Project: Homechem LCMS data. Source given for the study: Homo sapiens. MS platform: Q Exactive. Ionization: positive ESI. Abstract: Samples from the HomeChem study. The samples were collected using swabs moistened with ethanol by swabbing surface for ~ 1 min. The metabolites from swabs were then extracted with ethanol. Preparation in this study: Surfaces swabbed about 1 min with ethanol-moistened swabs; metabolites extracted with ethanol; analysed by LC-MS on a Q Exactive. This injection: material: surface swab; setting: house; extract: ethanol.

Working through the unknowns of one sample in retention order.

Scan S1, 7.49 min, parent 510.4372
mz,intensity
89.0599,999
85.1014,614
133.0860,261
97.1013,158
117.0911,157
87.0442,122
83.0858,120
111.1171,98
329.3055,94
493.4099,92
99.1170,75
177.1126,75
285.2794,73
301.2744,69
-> Tentatively CCCCCCCCCCCCCCCOCCOCCOCCOCCOCCOCCO or a related isomer (C27H56O7, [M+NH4]+). (p = 0.52).
Assigned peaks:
83.0858 = C6H11+
85.1014 = C6H13+
87.0442 = C4H7O2+
97.1013 = C7H13+
99.1170 = C7H15+
111.1171 = C8H15+
117.0911 = C6H13O2+
493.4099 = C27H57O7+ (NH3 lost)

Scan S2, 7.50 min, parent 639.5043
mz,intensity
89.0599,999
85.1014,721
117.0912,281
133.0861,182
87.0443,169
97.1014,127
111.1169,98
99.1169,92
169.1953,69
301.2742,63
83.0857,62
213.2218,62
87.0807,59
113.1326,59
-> Tentatively CCCCCCCCCCCCCCCCOCCOCCOCCOCCOCCOCCOCCOCCOCCO or a related isomer (C34H70O10, [M+H]+). (p = 0.51).
Assigned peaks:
83.0857 = C6H11+
85.1014 = C6H13+
87.0443 = C4H7O2+
87.0807 = C5H11O+
97.1014 = C7H13+
99.1169 = C7H15+
111.1169 = C8H15+
113.1326 = C8H17+
117.0912 = C6H13O2+
169.1953 = C12H25+
213.2218 = C14H29O+
301.2742 = C18H37O3+

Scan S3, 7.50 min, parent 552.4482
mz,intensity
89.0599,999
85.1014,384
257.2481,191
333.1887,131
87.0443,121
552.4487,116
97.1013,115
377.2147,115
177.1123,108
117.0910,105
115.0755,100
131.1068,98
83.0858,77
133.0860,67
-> Tentatively C=CCOCCOCCOCCOCCOCCOCCOCCOCCCCCCCCCCCC or a related isomer (C29H58O8, [M+NH4]+). (p = 0.51).
Possible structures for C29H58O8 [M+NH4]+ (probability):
C=CCOCCOCCOCCOCCOCCOCCOCCOCCCCCCCCCCCC, p=0.44
something else, p=0.56
Assigned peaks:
83.0858 = C6H11+
85.1014 = C6H13+
87.0443 = C4H7O2+
97.1013 = C7H13+
115.0755 = C6H11O2+
117.0910 = C6H13O2+
131.1068 = C7H15O2+
257.2481 = C16H33O2+
552.4487 = precursor

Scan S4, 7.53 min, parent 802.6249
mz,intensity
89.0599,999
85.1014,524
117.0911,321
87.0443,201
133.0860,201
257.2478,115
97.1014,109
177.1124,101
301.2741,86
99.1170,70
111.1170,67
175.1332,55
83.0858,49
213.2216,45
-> Tentatively CCCCCCCCCCCCCCCCCOCCOCCOCCOCCOCCOCCOCCOCCOCCOCCOCCOCCO or a related isomer (C41H84O13, [M+NH4]+). Likely class: Organooxygen compounds. (p = 0.52).
Assigned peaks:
83.0858 = C6H11+
85.1014 = C6H13+
87.0443 = C4H7O2+
89.0599 = C4H9O2+
97.1014 = C7H13+
99.1170 = C7H15+
111.1170 = C8H15+
117.0911 = C6H13O2+
133.0860 = C6H13O3+
175.1332 = C9H19O3+
177.1124 = C8H17O4+
213.2216 = C14H29O+
257.2478 = C16H33O2+
301.2741 = C18H37O3+

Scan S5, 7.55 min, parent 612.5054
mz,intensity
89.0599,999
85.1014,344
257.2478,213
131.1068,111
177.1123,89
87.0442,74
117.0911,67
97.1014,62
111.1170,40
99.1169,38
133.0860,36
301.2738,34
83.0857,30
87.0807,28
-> Tentatively CCCCCCCCCCCCCCCCOCCOCCOCCOCCOCCOCCOCCOCCO or a related isomer (C32H66O9, [M+NH4]+). (p = 0.52).
Assigned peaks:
85.1014 = C6H13+
87.0442 = C4H7O2+
97.1014 = C7H13+
117.0911 = C6H13O2+
131.1068 = C7H15O2+
257.2478 = C16H33O2+

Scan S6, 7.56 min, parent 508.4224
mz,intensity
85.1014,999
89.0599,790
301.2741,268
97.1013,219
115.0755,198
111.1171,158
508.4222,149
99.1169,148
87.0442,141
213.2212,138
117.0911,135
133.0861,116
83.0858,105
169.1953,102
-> Candidate ion formulas, none certain: C27H58NO7+ 0.80. If right, neutral C27H54O7, [M+NH4]+. Assuming C27H58NO7+: fragment formulas: 301.2741 C18H37O3+, 213.2212 C14H29O+, 169.1953 C12H25+, 117.0911 C6H13O2+, 115.0755 C6H11O2+, 111.1171 C8H15+, 99.1169 C7H15+, 97.1013 C7H13+, 87.0442 C4H7O2+, 85.1014 C6H13+, 83.0858 C6H11+.

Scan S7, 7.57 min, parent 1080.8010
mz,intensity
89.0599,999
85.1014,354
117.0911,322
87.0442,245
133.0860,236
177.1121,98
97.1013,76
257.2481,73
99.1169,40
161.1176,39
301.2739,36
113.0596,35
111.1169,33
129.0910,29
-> Tentatively CCCCCCCCCCCCCCCCCCOCCOCCOCCOCCOCCOCCOCCOCCOCCOCCOCCOCCOCCOCCOCCOCCOCCOCCO or a related isomer (C54H110O19, [M+NH4]+). (p = 0.52).
Possible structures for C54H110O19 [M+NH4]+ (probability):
CCCCCCCCCCCCCCCCCCOCCOCCOCCOCCOCCOCCOCCOCCOCCOCCOCCOCCOCCOCCOCCOCCOCCOCCO, p=0.29
something else, p=0.71
Assigned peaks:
85.1014 = C6H13+
87.0442 = C4H7O2+
89.0599 = C4H9O2+
97.1013 = C7H13+
117.0911 = C6H13O2+
133.0860 = C6H13O3+
177.1121 = C8H17O4+
257.2481 = C16H33O2+

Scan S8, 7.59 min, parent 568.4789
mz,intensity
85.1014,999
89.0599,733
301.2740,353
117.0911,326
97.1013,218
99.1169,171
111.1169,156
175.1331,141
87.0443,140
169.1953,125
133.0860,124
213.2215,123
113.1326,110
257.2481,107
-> Tentatively CCCCCCCCCCCCOCC(C)OCC(C)OCC(C)OCC(C)OCCOCCOCCO or a related isomer (C30H62O8, [M+NH4]+). Likely class: Organooxygen compounds. (p = 0.52).
Assigned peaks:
85.1014 = C6H13+
87.0443 = C4H7O2+
97.1013 = C7H13+
99.1169 = C7H15+
111.1169 = C8H15+
113.1326 = C8H17+
117.0911 = C6H13O2+
169.1953 = C12H25+
175.1331 = C9H19O3+
213.2215 = C14H29O+
257.2481 = C16H33O2+
301.2740 = C18H37O3+

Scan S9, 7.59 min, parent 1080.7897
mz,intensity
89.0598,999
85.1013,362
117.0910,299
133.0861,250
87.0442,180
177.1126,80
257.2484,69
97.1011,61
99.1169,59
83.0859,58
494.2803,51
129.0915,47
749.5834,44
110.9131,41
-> Fragments with one fitting formula: 133.0861 C6H13O3+, 117.0910 C6H13O2+, 99.1169 C7H15+, 97.1011 C7H13+, 89.0598 C4H9O2+, 87.0442 C4H7O2+, 85.1013 C6H13+, 83.0859 C6H11+. Commonly read as 133.0861 (polyethylene glycol unit), 89.0598 (polyethylene glycol unit), though other structures fit.

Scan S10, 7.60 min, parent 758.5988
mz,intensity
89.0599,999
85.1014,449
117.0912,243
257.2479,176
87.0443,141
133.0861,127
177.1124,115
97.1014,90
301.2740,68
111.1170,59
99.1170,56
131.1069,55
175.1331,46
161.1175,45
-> Tentatively CCCCCCCCCCCCCCCCCOCCOCCOCCOCCOCCOCCOCCOCCOCCOCCOCCO or a related isomer (C39H80O12, [M+NH4]+). Likely class: Organooxygen compounds. (p = 0.52).
Assigned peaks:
85.1014 = C6H13+
87.0443 = C4H7O2+
89.0599 = C4H9O2+
97.1014 = C7H13+
99.1170 = C7H15+
111.1170 = C8H15+
117.0912 = C6H13O2+
131.1069 = C7H15O2+
133.0861 = C6H13O3+
161.1175 = C8H17O3+
175.1331 = C9H19O3+
177.1124 = C8H17O4+
257.2479 = C16H33O2+
301.2740 = C18H37O3+

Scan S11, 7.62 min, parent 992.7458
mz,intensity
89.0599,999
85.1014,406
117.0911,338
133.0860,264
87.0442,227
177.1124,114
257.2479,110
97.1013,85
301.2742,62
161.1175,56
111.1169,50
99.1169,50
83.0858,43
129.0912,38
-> Tentatively CCCCCCCCCCCCCCCCCCOCCOCCOCCOCCOCCOCCOCCOCCOCCOCCOCCOCCOCCOCCOCCOCCO or a related isomer (C50H102O17, [M+NH4]+). (p = 0.51).
Possible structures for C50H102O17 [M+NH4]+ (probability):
CCCCCCCCCCCCCCCCCCOCCOCCOCCOCCOCCOCCOCCOCCOCCOCCOCCOCCOCCOCCOCCOCCO, p=0.51
CC(C)CCCCCCCCCCCCCCCOCCOCCOCCOCCOCCOCCOCCOCCOCCOCCOCCOCCOCCOCCOCCOCCO, p=0.04
something else, p=0.45
Assigned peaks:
83.0858 = C6H11+
85.1014 = C6H13+
87.0442 = C4H7O2+
89.0599 = C4H9O2+
97.1013 = C7H13+
99.1169 = C7H15+
111.1169 = C8H15+
117.0911 = C6H13O2+
133.0860 = C6H13O3+
161.1175 = C8H17O3+
177.1124 = C8H17O4+
257.2479 = C16H33O2+
301.2742 = C18H37O3+

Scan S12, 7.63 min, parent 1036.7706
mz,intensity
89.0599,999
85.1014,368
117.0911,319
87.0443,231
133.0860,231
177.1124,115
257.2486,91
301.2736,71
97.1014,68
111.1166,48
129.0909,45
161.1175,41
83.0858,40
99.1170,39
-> Likely formula C52H106O18 ([M+NH4]+, ion C52H110NO18+). (p = 0.82).
Possible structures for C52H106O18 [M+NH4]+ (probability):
CCCCCCCCCCCCCCCCCCOCCOCCOCCOCCOCCOCCOCCOCCOCCOCCOCCOCCOCCOCCOCCOCCOCCO, p=0.48
something else, p=0.52
Assigned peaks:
85.1014 = C6H13+
87.0443 = C4H7O2+
89.0599 = C4H9O2+
97.1014 = C7H13+
111.1166 = C8H15+
117.0911 = C6H13O2+
129.0909 = C7H13O2+
133.0860 = C6H13O3+
161.1175 = C8H17O3+
177.1124 = C8H17O4+
257.2486 = C16H33O2+
301.2736 = C18H37O3+

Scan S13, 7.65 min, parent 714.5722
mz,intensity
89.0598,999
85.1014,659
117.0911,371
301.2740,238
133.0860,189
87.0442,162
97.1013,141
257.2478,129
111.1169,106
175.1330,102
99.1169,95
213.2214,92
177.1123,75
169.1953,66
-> Tentatively CCCCCCCCCCCCCCCCCOCCOCCOCCOCCOCCOCCOCCOCCOCCOCCO or a related isomer (C37H76O11, [M+NH4]+). Likely class: Organooxygen compounds. (p = 0.52).
Assigned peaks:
85.1014 = C6H13+
87.0442 = C4H7O2+
97.1013 = C7H13+
99.1169 = C7H15+
111.1169 = C8H15+
117.0911 = C6H13O2+
169.1953 = C12H25+
175.1330 = C9H19O3+
213.2214 = C14H29O+
257.2478 = C16H33O2+
301.2740 = C18H37O3+

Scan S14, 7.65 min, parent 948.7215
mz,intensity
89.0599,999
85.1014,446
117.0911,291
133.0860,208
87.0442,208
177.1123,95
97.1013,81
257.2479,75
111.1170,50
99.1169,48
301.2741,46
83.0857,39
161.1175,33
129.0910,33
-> Likely formula C48H98O16 ([M+NH4]+, ion C48H102NO16+). (p = 0.87).
Possible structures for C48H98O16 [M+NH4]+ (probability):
CCCCCCCCCCCCCCCCCCOCCOCCOCCOCCOCCOCCOCCOCCOCCOCCOCCOCCOCCOCCOCCO, p=0.48
something else, p=0.52
Assigned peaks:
85.1014 = C6H13+
87.0442 = C4H7O2+
89.0599 = C4H9O2+
97.1013 = C7H13+
99.1169 = C7H15+
111.1170 = C8H15+
117.0911 = C6H13O2+
133.0860 = C6H13O3+
177.1123 = C8H17O4+
257.2479 = C16H33O2+
301.2741 = C18H37O3+

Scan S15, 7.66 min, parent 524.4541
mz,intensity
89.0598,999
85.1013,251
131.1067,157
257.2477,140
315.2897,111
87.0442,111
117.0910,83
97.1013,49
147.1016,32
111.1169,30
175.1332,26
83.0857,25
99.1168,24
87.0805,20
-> Tentatively CCCCCCCCCCCCOCC(C)OCC(C)OCC(C)OCC(C)OCCOCCO or a related isomer (C28H58O7, [M+NH4]+). (p = 0.50).
Assigned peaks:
85.1013 = C6H13+
87.0442 = C4H7O2+
97.1013 = C7H13+
117.0910 = C6H13O2+
131.1067 = C7H15O2+
257.2477 = C16H33O2+

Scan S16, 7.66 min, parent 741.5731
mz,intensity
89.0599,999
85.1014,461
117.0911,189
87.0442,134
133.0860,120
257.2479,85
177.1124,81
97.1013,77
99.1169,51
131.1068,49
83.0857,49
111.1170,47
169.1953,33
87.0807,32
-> Likely formula C39H80O12 ([M+H]+, ion C39H81O12+). (p = 0.89).
Possible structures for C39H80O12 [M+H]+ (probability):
CCCCCCCCCCCCOCCOCCOCCOCCOCCOCCOCCOCCOCCOCCOCCOCC(C)CC, p=0.15
CCCCCCCCCCCCOCCOCCOCCOCCOCCOCCOCCOCCOCCOCCOCCOCCCCC, p=0.12
CCCCCCCCCCCCOCC(C)OCC(C)OCC(C)OCC(C)OCC(C)OCCOCCOCCOCCOCCOCCO, p=0.05
something else, p=0.68
Assigned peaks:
83.0857 = C6H11+
85.1014 = C6H13+
87.0442 = C4H7O2+
89.0599 = C4H9O2+
97.1013 = C7H13+
99.1169 = C7H15+
111.1170 = C8H15+
117.0911 = C6H13O2+
131.1068 = C7H15O2+
133.0860 = C6H13O3+
177.1124 = C8H17O4+
257.2479 = C16H33O2+

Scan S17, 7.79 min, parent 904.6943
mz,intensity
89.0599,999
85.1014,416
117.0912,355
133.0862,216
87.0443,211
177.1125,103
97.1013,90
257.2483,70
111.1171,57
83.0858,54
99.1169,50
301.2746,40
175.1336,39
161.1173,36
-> Likely formula C46H94O15 ([M+NH4]+, ion C46H98NO15+). Likely class: Organooxygen compounds. (p = 0.86).
Possible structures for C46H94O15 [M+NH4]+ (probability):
CCCCCCCCCCCCCCCCCCOCCOCCOCCOCCOCCOCCOCCOCCOCCOCCOCCOCCOCCOCCO, p=0.48
something else, p=0.52
Assigned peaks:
83.0858 = C6H11+
85.1014 = C6H13+
87.0443 = C4H7O2+
89.0599 = C4H9O2+
97.1013 = C7H13+
99.1169 = C7H15+
111.1171 = C8H15+
117.0912 = C6H13O2+
133.0862 = C6H13O3+
177.1125 = C8H17O4+
257.2483 = C16H33O2+
301.2746 = C18H37O3+

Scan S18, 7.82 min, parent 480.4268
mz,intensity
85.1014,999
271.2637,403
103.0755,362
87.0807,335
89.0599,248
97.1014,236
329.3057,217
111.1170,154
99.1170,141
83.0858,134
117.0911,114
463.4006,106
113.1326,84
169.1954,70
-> Likely formula C26H54O6 ([M+NH4]+, ion C26H58NO6+). Likely class: Organooxygen compounds. (p = 0.89).
Possible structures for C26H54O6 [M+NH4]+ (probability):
CCCCCCCCCCCCOCCOCC(C)OCC(C)OCC(C)OCC(C)O (in silico), p=0.10
something else, p=0.90
Assigned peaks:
83.0858 = C6H11+
85.1014 = C6H13+
87.0807 = C5H11O+
97.1014 = C7H13+
99.1170 = C7H15+
103.0755 = C5H11O2+
111.1170 = C8H15+
113.1326 = C8H17+
117.0911 = C6H13O2+
169.1954 = C12H25+
463.4006 = C26H55O6+ (NH3 lost)

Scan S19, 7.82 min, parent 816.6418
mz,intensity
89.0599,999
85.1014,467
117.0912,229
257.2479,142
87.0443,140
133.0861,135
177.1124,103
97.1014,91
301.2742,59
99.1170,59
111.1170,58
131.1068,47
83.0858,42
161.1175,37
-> Tentatively CCCCCCCCCCCCCOCCOCCOCCOCCOCCOCCOCCOCCOCCOCCOCCOCCOCCCCC or a related isomer (C42H86O13, [M+NH4]+). (p = 0.52).
Assigned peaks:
83.0858 = C6H11+
85.1014 = C6H13+
87.0443 = C4H7O2+
89.0599 = C4H9O2+
97.1014 = C7H13+
99.1170 = C7H15+
111.1170 = C8H15+
117.0912 = C6H13O2+
131.1068 = C7H15O2+
133.0861 = C6H13O3+
177.1124 = C8H17O4+
257.2479 = C16H33O2+
301.2742 = C18H37O3+

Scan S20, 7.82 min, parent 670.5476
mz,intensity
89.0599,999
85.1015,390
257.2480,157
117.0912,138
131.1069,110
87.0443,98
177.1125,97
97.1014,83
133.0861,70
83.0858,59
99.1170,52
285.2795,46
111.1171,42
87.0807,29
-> Tentatively CCCCCCCCCCCCCCOCC(C)OCC(C)OCC(C)OCCOCCOCCOCCOCCOCCO or a related isomer (C35H72O10, [M+NH4]+). (p = 0.52).
Assigned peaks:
83.0858 = C6H11+
85.1015 = C6H13+
87.0443 = C4H7O2+
97.1014 = C7H13+
99.1170 = C7H15+
111.1171 = C8H15+
117.0912 = C6H13O2+
131.1069 = C7H15O2+
257.2480 = C16H33O2+
285.2795 = C18H37O2+

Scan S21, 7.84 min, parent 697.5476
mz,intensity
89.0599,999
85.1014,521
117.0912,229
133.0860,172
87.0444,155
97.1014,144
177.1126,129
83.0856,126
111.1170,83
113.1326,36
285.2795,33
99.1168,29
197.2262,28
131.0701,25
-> Tentatively CCCCCCCCCCCCCCCCCOCCOCCOCCOCCOCCOCCOCCOCCOCCOCCO or a related isomer (C37H76O11, [M+H]+). Likely class: Organooxygen compounds. (p = 0.51).
Assigned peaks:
83.0856 = C6H11+
85.1014 = C6H13+
87.0444 = C4H7O2+
97.1014 = C7H13+
111.1170 = C8H15+
117.0912 = C6H13O2+

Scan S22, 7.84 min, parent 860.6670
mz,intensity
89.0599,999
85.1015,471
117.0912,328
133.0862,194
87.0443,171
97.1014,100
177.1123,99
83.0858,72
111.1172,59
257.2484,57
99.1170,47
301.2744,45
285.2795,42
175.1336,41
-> Tentatively CCCCCCCCCCCCCCCCCCOCCOCCOCCOCCOCCOCCOCCOCCOCCOCCOCCOCCOCCO or a related isomer (C44H90O14, [M+NH4]+). (p = 0.52).
Assigned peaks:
83.0858 = C6H11+
85.1015 = C6H13+
87.0443 = C4H7O2+
89.0599 = C4H9O2+
97.1014 = C7H13+
99.1170 = C7H15+
111.1172 = C8H15+
117.0912 = C6H13O2+
133.0862 = C6H13O3+
175.1336 = C9H19O3+
177.1123 = C8H17O4+
257.2484 = C16H33O2+
285.2795 = C18H37O2+
301.2744 = C18H37O3+

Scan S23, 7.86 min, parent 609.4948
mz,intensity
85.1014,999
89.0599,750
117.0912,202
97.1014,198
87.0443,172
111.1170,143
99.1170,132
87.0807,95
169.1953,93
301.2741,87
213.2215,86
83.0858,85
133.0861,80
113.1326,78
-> Tentatively CCCCCCCCCCCCOCC(C)OCC(C)OCC(C)OCC(C)OCC(C)OCCOCCOCCO or a related isomer (C33H68O9, [M+H]+). (p = 0.51).
Assigned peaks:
83.0858 = C6H11+
85.1014 = C6H13+
87.0443 = C4H7O2+
87.0807 = C5H11O+
97.1014 = C7H13+
99.1170 = C7H15+
111.1170 = C8H15+
113.1326 = C8H17+
117.0912 = C6H13O2+
169.1953 = C12H25+
213.2215 = C14H29O+
301.2741 = C18H37O3+

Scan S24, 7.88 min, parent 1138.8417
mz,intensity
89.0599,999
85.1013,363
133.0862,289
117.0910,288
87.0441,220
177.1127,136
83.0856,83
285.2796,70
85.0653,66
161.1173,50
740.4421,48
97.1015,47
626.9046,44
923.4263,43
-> Fragments with one fitting formula: 161.1173 C8H17O3+, 133.0862 C6H13O3+, 117.0910 C6H13O2+, 89.0599 C4H9O2+, 87.0441 C4H7O2+, 85.1013 C6H13+, 85.0653 C5H9O+, 83.0856 C6H11+. Commonly read as 133.0862 (polyethylene glycol unit), 89.0599 (polyethylene glycol unit), though other structures fit.

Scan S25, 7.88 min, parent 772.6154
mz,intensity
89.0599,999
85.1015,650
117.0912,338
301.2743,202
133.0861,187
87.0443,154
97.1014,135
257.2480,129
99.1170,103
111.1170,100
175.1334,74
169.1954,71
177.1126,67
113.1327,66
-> Tentatively CCCCCCCCCCCCCCCCCCOCCOCCOCCOCCOCCOCCOCCOCCOCCOCCOCCO or a related isomer (C40H82O12, [M+NH4]+). (p = 0.52).
Assigned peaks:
85.1015 = C6H13+
87.0443 = C4H7O2+
89.0599 = C4H9O2+
97.1014 = C7H13+
99.1170 = C7H15+
111.1170 = C8H15+
113.1327 = C8H17+
117.0912 = C6H13O2+
133.0861 = C6H13O3+
169.1954 = C12H25+
175.1334 = C9H19O3+
177.1126 = C8H17O4+
257.2480 = C16H33O2+
301.2743 = C18H37O3+

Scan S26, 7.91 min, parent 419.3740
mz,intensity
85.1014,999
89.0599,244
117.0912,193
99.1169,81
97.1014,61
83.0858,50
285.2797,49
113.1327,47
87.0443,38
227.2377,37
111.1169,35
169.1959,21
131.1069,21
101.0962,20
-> Tentatively CCCCCCCCCCCCOCC(C)OCC(C)OCC(C)OCC(C)O or a related isomer (C24H50O5, [M+H]+). (p = 0.52).
Possible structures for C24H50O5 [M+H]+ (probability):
CCCCCCCCCCCCOCC(C)OCC(C)OCC(C)OCC(C)O, p=0.52
2-[2-[2-(2-dodecoxypropoxy)propoxy]propoxy]propan-1-ol, CCCCCCCCCCCCOC(C)COC(C)COC(C)COC(C)CO, p=0.10
something else, p=0.38
Assigned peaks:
83.0858 = C6H11+
85.1014 = C6H13+
97.1014 = C7H13+
99.1169 = C7H15+
113.1327 = C8H17+
117.0912 = C6H13O2+
285.2797 = C18H37O2+

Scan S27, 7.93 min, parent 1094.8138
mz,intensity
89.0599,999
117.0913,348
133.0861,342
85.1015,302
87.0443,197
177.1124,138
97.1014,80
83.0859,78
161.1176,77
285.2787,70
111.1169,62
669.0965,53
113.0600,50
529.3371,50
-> Ion formula probably C62H112NO14+. Another ion of the same compound would help confirm this. (p = 0.64).
Assigned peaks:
83.0859 = C6H11+
85.1015 = C6H13+
87.0443 = C4H7O2+
97.1014 = C7H13+
111.1169 = C8H15+
113.0600 = C6H9O2+
117.0913 = C6H13O2+
161.1176 = C8H17O3+
285.2787 = C18H37O2+

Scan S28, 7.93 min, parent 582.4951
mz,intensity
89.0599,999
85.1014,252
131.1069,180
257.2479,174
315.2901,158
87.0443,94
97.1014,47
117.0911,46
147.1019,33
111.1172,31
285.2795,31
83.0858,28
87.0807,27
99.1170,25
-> Tentatively CCCCCCCCCCCCCCOCC(C)OCC(C)OCC(C)OCCOCCOCCOCCO or a related isomer (C31H64O8, [M+NH4]+). Likely class: Organooxygen compounds. (p = 0.50).
Assigned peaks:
85.1014 = C6H13+
87.0443 = C4H7O2+
97.1014 = C7H13+
117.0911 = C6H13O2+
131.1069 = C7H15O2+
257.2479 = C16H33O2+
315.2901 = C19H39O3+

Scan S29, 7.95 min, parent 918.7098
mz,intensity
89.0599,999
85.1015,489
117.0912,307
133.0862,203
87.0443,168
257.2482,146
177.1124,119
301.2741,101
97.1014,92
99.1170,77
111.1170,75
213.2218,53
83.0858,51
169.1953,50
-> Fragments with one fitting formula: 133.0862 C6H13O3+, 117.0912 C6H13O2+, 111.1170 C8H15+, 99.1170 C7H15+, 97.1014 C7H13+, 89.0599 C4H9O2+, 87.0443 C4H7O2+, 85.1015 C6H13+, 83.0858 C6H11+. Commonly read as 133.0862 (polyethylene glycol unit), 89.0599 (polyethylene glycol unit), though other structures fit.
